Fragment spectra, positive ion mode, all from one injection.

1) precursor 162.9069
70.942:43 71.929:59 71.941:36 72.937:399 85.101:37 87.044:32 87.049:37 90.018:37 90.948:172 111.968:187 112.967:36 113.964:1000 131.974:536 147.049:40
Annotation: Likely inorganic or metal-containing ion. Observed at 541 s.

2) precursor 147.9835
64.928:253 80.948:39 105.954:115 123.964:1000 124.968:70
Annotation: Likely inorganic or metal-containing ion. Observed at 542 s.

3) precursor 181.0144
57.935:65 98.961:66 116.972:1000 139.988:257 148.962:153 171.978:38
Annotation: Likely inorganic or metal-containing ion. Observed at 543 s.

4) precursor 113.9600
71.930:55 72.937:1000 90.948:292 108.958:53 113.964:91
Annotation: Likely inorganic or metal-containing ion. Observed at 545 s.

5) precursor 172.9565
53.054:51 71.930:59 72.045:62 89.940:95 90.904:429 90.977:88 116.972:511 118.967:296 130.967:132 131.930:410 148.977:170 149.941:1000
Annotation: Likely inorganic or metal-containing ion. Observed at 545 s.

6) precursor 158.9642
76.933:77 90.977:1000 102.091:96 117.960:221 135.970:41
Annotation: Likely inorganic or metal-containing ion. Observed at 548 s.

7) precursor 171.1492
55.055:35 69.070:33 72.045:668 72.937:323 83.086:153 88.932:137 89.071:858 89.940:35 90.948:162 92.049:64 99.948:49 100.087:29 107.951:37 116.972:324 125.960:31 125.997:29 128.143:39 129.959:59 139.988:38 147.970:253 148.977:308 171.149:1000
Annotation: Fragment formulas: 128.143 C8H18N+, 92.049 C6H6N+, 89.071 C3H9N2O+, 83.086 C6H11+, 72.045 C3H6NO+, 55.055 C4H7+. [M+H]+ of C9H18N2O; best candidate, uncertain: 3-Cyclohexyl-1,1-dimethylurea, CN(C)C(=O)NC1CCCCC1. Observed at 549 s.
Candidates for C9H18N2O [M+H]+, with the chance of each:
  3-Cyclohexyl-1,1-dimethylurea, CN(C)C(=O)NC1CCCCC1 0.58
  none of these 0.42

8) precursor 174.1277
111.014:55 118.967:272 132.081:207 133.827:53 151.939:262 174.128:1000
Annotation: Neutral losses: C3H6 to 132.081. Best ion formula, uncertain: C12H16N+. Observed at 549 s.

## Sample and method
Sample origin: Rattus
Acquired on: Q Exactive
Preparation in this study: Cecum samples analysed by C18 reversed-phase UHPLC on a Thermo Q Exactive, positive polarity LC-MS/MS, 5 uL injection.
Material: cecum
Method: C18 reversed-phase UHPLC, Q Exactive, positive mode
Study: SEED - Rat Cecum
Repository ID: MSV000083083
